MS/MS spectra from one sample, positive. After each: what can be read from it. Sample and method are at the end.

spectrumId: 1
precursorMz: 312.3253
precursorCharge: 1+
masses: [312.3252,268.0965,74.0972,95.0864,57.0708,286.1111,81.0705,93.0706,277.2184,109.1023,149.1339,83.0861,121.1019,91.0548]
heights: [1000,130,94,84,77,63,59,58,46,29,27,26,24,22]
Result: Best ion formula, uncertain: C20H42NO+. This scan alone may not settle the call. Confidence 0.68. Eluted at 4.5 min.

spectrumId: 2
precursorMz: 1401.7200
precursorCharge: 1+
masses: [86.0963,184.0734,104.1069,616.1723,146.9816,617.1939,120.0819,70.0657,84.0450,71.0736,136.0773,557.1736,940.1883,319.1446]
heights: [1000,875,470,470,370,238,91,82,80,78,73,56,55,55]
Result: Fragments with one fitting formula: 120.0819 C8H10N+, 104.1069 C5H14NO+, 86.0963 C5H12N+, 84.0450 C4H6NO+, 70.0657 C4H8N+. Commonly read as 104.1069 (choline), though other structures fit. Eluted at 5.0 min.

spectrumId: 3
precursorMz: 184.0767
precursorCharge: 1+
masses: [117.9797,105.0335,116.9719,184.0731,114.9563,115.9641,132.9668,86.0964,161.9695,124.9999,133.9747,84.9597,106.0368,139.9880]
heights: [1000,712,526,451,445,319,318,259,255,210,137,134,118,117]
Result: Best ion formula, uncertain: C12H10NO+. May be an in-source fragment. Much of the strong signal is not assigned to this ion. Eluted at 5.0 min.

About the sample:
Organism or sample type: Homo sapiens
MS platform: Q Exactive
Preparation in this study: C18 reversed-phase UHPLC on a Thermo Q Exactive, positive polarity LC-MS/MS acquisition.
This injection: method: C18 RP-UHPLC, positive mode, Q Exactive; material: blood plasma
Dataset: ONR HumanStudy
